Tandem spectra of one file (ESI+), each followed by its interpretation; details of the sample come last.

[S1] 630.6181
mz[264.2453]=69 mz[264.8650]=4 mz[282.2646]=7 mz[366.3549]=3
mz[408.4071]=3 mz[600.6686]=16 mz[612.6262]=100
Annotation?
Ion formula C42H80NO2+; adduct and structure open. A better scan would help confirm this. Much of the strong signal is not assigned to this ion. tR 3775 s.

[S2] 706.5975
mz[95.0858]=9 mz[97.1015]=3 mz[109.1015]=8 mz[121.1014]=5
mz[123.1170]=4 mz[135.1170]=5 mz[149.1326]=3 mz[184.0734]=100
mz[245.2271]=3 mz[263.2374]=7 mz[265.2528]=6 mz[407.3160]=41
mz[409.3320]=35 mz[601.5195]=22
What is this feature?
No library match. No formula scored well. By mass alone: 121.1014 C9H13+, 109.1015 C8H13+, 95.0858 C7H11+. tR 3775 s.

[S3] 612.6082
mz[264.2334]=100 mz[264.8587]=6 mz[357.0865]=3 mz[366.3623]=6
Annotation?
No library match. Ranked ion formulas (unconfirmed): C42H78NO+ 0.61. tR 3789 s.

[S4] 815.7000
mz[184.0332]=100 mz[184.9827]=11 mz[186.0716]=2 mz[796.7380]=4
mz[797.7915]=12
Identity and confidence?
Ion formula C47H96N2O6P+; adduct and structure open. Much of the strong signal is not assigned to this ion. tR 3796 s.

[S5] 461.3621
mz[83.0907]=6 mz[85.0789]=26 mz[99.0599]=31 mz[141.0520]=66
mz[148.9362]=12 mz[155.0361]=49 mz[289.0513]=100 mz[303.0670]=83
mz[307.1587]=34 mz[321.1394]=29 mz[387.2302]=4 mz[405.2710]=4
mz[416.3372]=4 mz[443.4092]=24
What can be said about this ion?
Ion formula C29H49O4+; adduct and structure open. A better scan would help confirm this. Much of the strong signal is not assigned to this ion. tR 3799 s.

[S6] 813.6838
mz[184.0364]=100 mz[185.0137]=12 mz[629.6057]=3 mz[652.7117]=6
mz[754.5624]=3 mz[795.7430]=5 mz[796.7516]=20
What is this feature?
Probably SM 42:2;O2, C47H93N2O6P, as [M+H]+. Another ion of the same compound would help confirm this. tR 3810 s.
Fragment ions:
- 184.0364: C4H11NO5P+

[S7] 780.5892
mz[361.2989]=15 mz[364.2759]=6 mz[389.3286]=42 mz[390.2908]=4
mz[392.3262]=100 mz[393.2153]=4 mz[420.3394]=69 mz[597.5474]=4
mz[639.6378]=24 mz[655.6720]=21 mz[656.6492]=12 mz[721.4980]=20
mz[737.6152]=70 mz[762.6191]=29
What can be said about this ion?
Tentative composition C45H83NO7P+. A better scan would help confirm this. tR 3824 s.

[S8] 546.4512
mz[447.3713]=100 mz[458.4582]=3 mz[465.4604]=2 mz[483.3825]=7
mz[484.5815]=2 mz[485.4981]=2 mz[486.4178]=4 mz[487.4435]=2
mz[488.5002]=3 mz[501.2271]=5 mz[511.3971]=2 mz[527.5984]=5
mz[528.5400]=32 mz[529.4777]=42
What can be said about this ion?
Ion formula C34H60NO4+; adduct and structure open. A better scan would help confirm this. tR 3834 s.
Fragment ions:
- 447.3713: C28H49NO3+•
- 483.3825: C32H51O3+ (loss of C2H9NO)

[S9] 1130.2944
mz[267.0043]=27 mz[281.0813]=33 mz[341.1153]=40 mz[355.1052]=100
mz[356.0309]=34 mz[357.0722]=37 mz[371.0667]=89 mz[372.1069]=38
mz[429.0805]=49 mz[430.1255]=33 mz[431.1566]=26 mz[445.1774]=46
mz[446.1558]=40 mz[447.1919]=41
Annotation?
Likely siloxane background ion. A better scan would help confirm this. tR 3840 s.

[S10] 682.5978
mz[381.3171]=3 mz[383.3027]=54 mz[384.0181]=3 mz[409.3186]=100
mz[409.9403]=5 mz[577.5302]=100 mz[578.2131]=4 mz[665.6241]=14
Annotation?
Ion formula C41H80NO6+; adduct and structure open. Class: Glycerolipids. A better scan would help confirm this. tR 3856 s.
Fragment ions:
- 409.3186: C24H43NO4+•

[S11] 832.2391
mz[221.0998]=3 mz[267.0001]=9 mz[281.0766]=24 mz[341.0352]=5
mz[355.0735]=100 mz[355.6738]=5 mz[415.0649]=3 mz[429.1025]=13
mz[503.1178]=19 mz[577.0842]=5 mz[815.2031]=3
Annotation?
Likely siloxane background ion. A better scan would help confirm this. tR 3864 s.

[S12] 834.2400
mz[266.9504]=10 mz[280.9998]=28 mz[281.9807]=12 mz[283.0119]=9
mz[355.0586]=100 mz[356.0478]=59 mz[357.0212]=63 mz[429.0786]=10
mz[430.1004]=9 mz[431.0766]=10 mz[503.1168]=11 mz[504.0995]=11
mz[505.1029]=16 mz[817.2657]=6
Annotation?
Likely siloxane background ion. A better scan would help confirm this. tR 3865 s.

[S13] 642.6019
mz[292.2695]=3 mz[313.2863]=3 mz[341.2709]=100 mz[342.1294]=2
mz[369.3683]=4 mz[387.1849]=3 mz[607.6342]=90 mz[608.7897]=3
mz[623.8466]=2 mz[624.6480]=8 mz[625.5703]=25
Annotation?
Ion formula C39H80NO5+; adduct and structure open. tR 3871 s.

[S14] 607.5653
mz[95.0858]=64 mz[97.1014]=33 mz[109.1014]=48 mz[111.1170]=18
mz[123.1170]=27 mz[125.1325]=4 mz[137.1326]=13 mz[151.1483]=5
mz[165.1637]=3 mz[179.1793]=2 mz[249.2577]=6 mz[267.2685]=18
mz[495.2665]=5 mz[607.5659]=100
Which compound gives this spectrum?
Ion formula C39H75O4+; adduct and structure open. Class: Glycerolipids. tR 3871 s.
Fragment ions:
- 95.0858: C7H11+
- 97.1014: C7H13+
- 109.1014: C8H13+
- 111.1170: C8H15+
- 123.1170: C9H15+
- 125.1325: C9H17+
- 137.1326: C10H17+
- 151.1483: C11H19+
- 165.1637: C12H21+
- 249.2577: C18H33+
- 267.2685: C18H35O+
- 607.5659: C39H75O4+ (precursor)

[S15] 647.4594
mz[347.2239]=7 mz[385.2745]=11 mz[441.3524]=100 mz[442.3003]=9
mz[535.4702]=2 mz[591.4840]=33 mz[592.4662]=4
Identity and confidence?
Likely formula C42H63O3P ([M+H]+, ion C42H64O3P+). A better scan would help confirm this. tR 3876 s.
Fragment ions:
- 441.3524: C33H45+
Ranked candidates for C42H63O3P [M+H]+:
- Irgafos 168, CC(C)(C)c1ccc(OP(Oc2ccc(C(C)(C)C)cc2C(C)(C)C)Oc2ccc(C(C)(C)C)cc2C(C)(C)C)c(C(C)(C)C)c1 0.40
- tris(2,4-dibutylphenyl) phosphite, CCCCc1ccc(OP(Oc2ccc(CCCC)cc2CCCC)Oc2ccc(CCCC)cc2CCCC)c(CCCC)c1 0.04
- tris(2,5-dibutylphenyl) phosphite, CCCCc1ccc(CCCC)c(OP(Oc2cc(CCCC)ccc2CCCC)Oc2cc(CCCC)ccc2CCCC)c1 0.04
- other 0.52

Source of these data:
Organism or sample type: Mus musculus
MS platform: LTQ Orbitrap Velos
Method: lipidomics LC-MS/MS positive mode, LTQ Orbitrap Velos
Material: lung
Time: 4 days
Dataset: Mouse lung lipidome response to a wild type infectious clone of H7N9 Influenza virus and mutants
